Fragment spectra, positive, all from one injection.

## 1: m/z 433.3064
81.071: 6 (C6H9+);
93.070: 7 (C7H9+);
105.071: 6 (C8H9+);
107.086: 7 (C8H11+);
119.086: 6 (C9H11+);
161.096: 6 (C11H13O+);
170.118: 8 (C9H16NO2+);
415.183: 7;
415.295: 22;
433.307: 100 (C25H41N2O4+ precursor)
Tentative composition C25H41N2O4+. Retention time: 5.8 min.

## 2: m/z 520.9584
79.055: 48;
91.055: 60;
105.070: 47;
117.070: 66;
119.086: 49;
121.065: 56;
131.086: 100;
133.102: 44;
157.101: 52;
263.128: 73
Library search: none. No confident formula. Fragments with one fitting formula: 157.101 C12H13+, 131.086 C10H11+, 121.065 C8H9O+, 119.086 C9H11+, 117.070 C9H9+, 105.070 C8H9+, 91.055 C7H7+, 79.055 C6H7+. Often a marker: 91.055 (benzyl or tropylium); isomers are possible. Retention time: 5.8 min.

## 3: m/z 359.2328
85.040: 16 (C3H5N2O+);
107.086: 28 (C8H11+);
133.101: 17;
135.081: 20 (C9H11O+);
161.096: 37 (C11H13O+);
164.107: 24 (C10H14NO+);
196.133: 14 (C11H18NO2+);
205.134: 37 (C12H17N2O+);
251.139: 12 (C13H19N2O3+);
359.235: 100 (C21H31N2O3+ precursor)
Likely formula C21H30N2O3 ([M+H]+, ion C21H31N2O3+). Retention time: 5.7 min.

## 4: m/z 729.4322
107.086: 7 (C8H11+);
124.112: 100 (C8H14N+);
135.081: 86 (C9H11O+);
150.128: 44 (C10H16N+);
230.191: 9 (C16H24N+);
258.185: 49 (C17H24NO+);
276.196: 30 (C17H26NO2+);
497.338: 8 (C30H45N2O4+);
711.421: 10;
729.433: 74 (C40H61N2O10+ precursor)
Tentative composition C40H61N2O10+. Retention time: 6.4 min.

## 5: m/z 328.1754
179.107: 42 (C11H15O2+);
221.117: 60 (C13H17O3+);
229.183: 99;
235.133: 37 (C14H19O3+ (C2H7NO3 lost));
239.128: 38 (C13H19O4+ (C3H7NO2 lost));
247.133: 46 (C15H19O3+ (CH7NO3 lost));
265.144: 41 (C15H21O4+ (CH5NO2 lost));
275.128: 40 (C16H19O4+ (2 H2O + NH3 lost));
293.138: 100;
311.148: 78
The ion is C16H26NO6+. Retention time: 5.9 min.

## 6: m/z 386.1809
291.123: 56 (C16H19O5+ (C2H9NO3 lost));
305.138: 61 (C17H21O5+ (CH7NO3 lost));
319.118: 40 (C17H19O6+ (CH9NO2 lost));
323.149: 59 (C17H23O6+ (CH5NO2 lost));
333.133: 40;
333.170: 47;
337.128: 48 (C17H21O7+ (CH7NO lost));
351.144: 100;
351.181: 51;
369.155: 53 (C18H25O8+ (NH3 lost))
Likely formula C18H24O8 ([M+NH4]+, ion C18H28NO8+). Retention time: 6.4 min.

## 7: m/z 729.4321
107.086: 9 (C8H11+);
124.112: 83 (C8H14N+);
135.081: 79 (C9H11O+);
150.128: 39 (C10H16N+);
162.128: 16 (C11H16N+);
230.190: 9 (C16H24N+);
258.185: 29 (C17H24NO+);
276.196: 40 (C17H26NO2+);
711.422: 8 (C40H59N2O9+ (H2O lost));
729.432: 100 (C40H61N2O10+ precursor)
Tentative composition C40H61N2O10+. Retention time: 5.9 min.

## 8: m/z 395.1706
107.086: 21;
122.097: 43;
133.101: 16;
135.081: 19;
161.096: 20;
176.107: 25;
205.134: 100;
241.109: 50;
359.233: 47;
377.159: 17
Tentative composition C20H27O8+. This scan alone may not settle the call. Retention time: 5.8 min.

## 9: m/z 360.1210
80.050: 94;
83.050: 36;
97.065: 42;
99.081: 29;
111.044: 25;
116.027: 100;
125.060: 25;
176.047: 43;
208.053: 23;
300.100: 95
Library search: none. Tentative formulas, best first: C15H23NO7P+ 0.70; C16H23ClNO6+ 0.10. Under C15H23NO7P+: fragment formulas: 300.100 C13H19NO5P+, 176.047 C6H11NO3P+, 125.060 C7H9O2+, 111.044 C6H7O2+, 99.081 C6H11O+, 97.065 C6H9O+, 83.050 C5H7O+. Mass differences fit C2H4O2 to 300.100. Retention time: 6.3 min.

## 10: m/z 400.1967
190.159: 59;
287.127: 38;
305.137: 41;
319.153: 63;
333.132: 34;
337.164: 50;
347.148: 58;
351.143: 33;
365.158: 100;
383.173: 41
The ion is C19H30NO8+. This scan alone may not settle the call. Retention time: 6.3 min.

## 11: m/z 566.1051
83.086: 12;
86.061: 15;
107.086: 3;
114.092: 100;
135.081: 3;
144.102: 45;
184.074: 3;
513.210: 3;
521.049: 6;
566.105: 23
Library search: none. Tentative formulas, best first: C29H21NNaO10+ 0.13. Fragments with one fitting formula: 144.102 C7H14NO2+, 114.092 C6H12NO+, 86.061 C4H8NO+. Retention time: 6.4 min.

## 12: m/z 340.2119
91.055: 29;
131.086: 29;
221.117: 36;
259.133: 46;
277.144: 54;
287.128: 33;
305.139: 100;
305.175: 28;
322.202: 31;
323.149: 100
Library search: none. No confident formula. Mass differences fit H2O to 322.202, H2O + NH3 to 305.175. Fragments with one fitting formula: 131.086 C10H11+, 91.055 C7H7+. Often a marker: 91.055 (benzyl or tropylium); isomers are possible. Retention time: 5.9 min.

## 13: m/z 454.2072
313.144: 32 (C19H21O4+);
355.154: 32;
359.149: 41 (C20H23O6+ (C2H9NO3 lost));
373.165: 63 (C21H25O6+ (CH7NO3 lost));
391.176: 52 (C21H27O7+ (CH5NO2 lost));
401.154: 52;
401.198: 30;
418.196: 50;
419.167: 100;
437.181: 55 (C22H29O9+ (NH3 lost))
Likely formula C22H28O9 ([M+NH4]+, ion C22H32NO9+). Retention time: 6.3 min.

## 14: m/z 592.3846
95.050: 6 (C6H7O+);
104.107: 11 (C5H14NO+);
109.065: 5 (C7H9O+);
122.096: 13 (C8H12N+);
140.107: 100 (C8H14NO+);
159.081: 5 (C11H11O+);
184.074: 23 (C9H12O4+•);
322.201: 10;
574.380: 13;
592.386: 94 (C33H54NO8+ precursor)
Likely formula C33H53NO8 ([M+H]+, ion C33H54NO8+). Retention time: 6.1 min.

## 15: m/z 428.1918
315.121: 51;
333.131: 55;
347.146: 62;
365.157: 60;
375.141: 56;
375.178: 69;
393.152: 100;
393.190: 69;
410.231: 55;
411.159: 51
The ion is C20H30NO9+. This scan alone may not settle the call. Retention time: 6.4 min.

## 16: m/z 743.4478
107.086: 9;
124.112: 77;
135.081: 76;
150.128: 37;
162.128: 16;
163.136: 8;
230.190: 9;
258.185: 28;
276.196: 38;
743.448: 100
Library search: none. Tentative formulas, best first: C41H63N2O10+ 0.61. If right, neutral C41H62N2O10, [M+H]+. Under C41H63N2O10+: main product ions: 276.196 C17H26NO2+, 258.185 C17H24NO+, 230.190 C16H24N+, 162.128 C11H16N+, 150.128 C10H16N+, 135.081 C9H11O+, 124.112 C8H14N+, 107.086 C8H11+. Retention time: 6.5 min.

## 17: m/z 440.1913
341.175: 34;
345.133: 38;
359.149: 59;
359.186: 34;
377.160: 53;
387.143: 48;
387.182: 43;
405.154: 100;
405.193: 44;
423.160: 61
Likely formula C21H26O9 ([M+NH4]+, ion C21H30NO9+). Retention time: 5.9 min.

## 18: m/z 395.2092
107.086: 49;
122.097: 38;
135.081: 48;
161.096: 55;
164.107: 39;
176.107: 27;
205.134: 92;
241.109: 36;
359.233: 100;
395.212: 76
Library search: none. No confident formula. Mass differences fit HCl to 359.233. Fragments with one fitting formula: 161.096 C11H13O+, 135.081 C9H11O+, 122.097 C8H12N+, 107.086 C8H11+. Retention time: 5.9 min.

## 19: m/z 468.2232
327.160: 39 (C20H23O4+);
355.155: 39 (C21H23O5+);
369.169: 41;
373.166: 52 (C21H25O6+ (C2H9NO3 lost));
387.181: 58 (C22H27O6+ (CH7NO3 lost));
397.164: 34;
405.197: 42;
415.175: 78;
433.189: 100;
451.204: 52
Likely formula C23H30O9 ([M+NH4]+, ion C23H34NO9+). Retention time: 6.4 min.

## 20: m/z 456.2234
329.139: 43 (C19H21O5+);
343.155: 40 (C20H23O5+);
357.170: 49 (C21H25O5+ (CH9NO4 lost));
361.128: 45;
361.166: 51 (C20H25O6+ (C2H9NO3 lost));
375.181: 64 (C21H27O6+ (CH7NO3 lost));
393.148: 44;
403.177: 85 (C22H27O7+ (2 H2O + NH3 lost));
421.146: 61;
421.193: 100
The ion is C22H34NO9+. This scan alone may not settle the call. Retention time: 6.2 min.

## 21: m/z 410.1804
301.144: 40 (C18H21O4+);
329.139: 56 (C19H21O5+ (CH7NO3 lost));
329.176: 42;
347.149: 62 (C19H23O6+ (CH5NO2 lost));
357.133: 39;
357.171: 48;
375.144: 100;
375.182: 71;
393.155: 95 (C20H25O8+ (NH3 lost));
393.193: 36
Likely formula C20H24O8 ([M+NH4]+, ion C20H28NO8+). Retention time: 6.2 min.

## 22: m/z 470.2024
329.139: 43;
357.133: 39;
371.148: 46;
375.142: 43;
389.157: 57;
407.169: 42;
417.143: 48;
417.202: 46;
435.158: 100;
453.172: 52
The ion is C22H32NO10+. Retention time: 6.0 min.

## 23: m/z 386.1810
245.117: 36 (C15H17O3+);
273.113: 33 (C16H17O4+);
291.123: 40 (C16H19O5+ (C2H9NO3 lost));
305.138: 57 (C17H21O5+ (CH7NO3 lost));
323.149: 50 (C17H23O6+ (CH5NO2 lost));
333.133: 44;
333.170: 38;
337.128: 33 (C17H21O7+ (CH7NO lost));
351.144: 100;
369.154: 50
Likely formula C18H24O8 ([M+NH4]+, ion C18H28NO8+). Retention time: 6.0 min.

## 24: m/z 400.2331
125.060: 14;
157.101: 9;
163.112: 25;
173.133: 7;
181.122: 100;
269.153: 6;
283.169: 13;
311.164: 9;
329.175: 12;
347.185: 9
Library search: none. No confident formula. Fragments with one fitting formula: 173.133 C13H17+, 125.060 C7H9O2+. Retention time: 6.5 min.

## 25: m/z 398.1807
289.144: 36 (C17H21O4+);
303.123: 37 (C17H19O5+ (C2H9NO3 lost));
317.139: 53 (C18H21O5+ (CH7NO3 lost));
317.176: 45;
335.149: 53 (C18H23O6+ (CH5NO2 lost));
345.133: 45;
345.171: 51;
363.144: 100;
363.182: 64;
381.154: 68 (C19H25O8+ (NH3 lost))
Likely formula C19H24O8 ([M+NH4]+, ion C19H28NO8+). Retention time: 6.2 min.

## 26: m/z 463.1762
86.061: 7 (C4H8NO+);
86.097: 59 (C5H12N+);
128.107: 100 (C7H14NO+);
129.070: 8 (C10H9+);
143.086: 15 (C11H11+);
147.081: 5 (C10H11O+);
159.149: 92 (C8H19N2O+);
165.046: 9;
189.091: 11 (C12H13O2+);
419.187: 88 (C20H33Cl2N2O3+ (CO2 lost))
Tentative composition C21H33Cl2N2O5+. Retention time: 6.3 min.

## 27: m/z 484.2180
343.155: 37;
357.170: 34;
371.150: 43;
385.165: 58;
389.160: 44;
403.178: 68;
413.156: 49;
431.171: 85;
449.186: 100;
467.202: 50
Likely formula C23H30O10 ([M+NH4]+, ion C23H34NO10+). Retention time: 5.7 min.

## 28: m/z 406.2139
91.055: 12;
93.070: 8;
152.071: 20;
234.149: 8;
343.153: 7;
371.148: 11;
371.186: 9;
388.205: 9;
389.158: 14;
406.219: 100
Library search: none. No confident formula. Mass differences fit H2O to 388.205. Fragments with one fitting formula: 152.071 C8H10NO2+, 93.070 C7H9+, 91.055 C7H7+. Often a marker: 91.055 (benzyl or tropylium); isomers are possible. Retention time: 6.5 min.

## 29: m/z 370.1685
84.045: 77 (C4H6NO+);
94.066: 20 (C6H8N+);
109.065: 12 (C7H9O+);
111.027: 9 (C6H7S+);
127.076: 14 (C7H11O2+);
128.053: 100 (C6H10NS+);
184.079: 11 (C9H14NOS+);
335.147: 14;
353.158: 9;
370.167: 10 (C18H28NO5S+ precursor)
Likely formula C18H27NO5S ([M+H]+, ion C18H28NO5S+). Retention time: 6.2 min.

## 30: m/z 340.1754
80.050: 20;
91.055: 24 (C7H7+);
119.086: 20 (C9H11+);
131.086: 25 (C10H11+);
286.180: 22;
294.206: 21;
304.191: 44;
305.138: 18;
322.202: 100;
323.149: 19
Likely formula C17H22O6 ([M+NH4]+, ion C17H26NO6+). This scan alone may not settle the call. Retention time: 6.3 min.

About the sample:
Source given for the study: environmental samples
Instrument: Q Exactive
Preparation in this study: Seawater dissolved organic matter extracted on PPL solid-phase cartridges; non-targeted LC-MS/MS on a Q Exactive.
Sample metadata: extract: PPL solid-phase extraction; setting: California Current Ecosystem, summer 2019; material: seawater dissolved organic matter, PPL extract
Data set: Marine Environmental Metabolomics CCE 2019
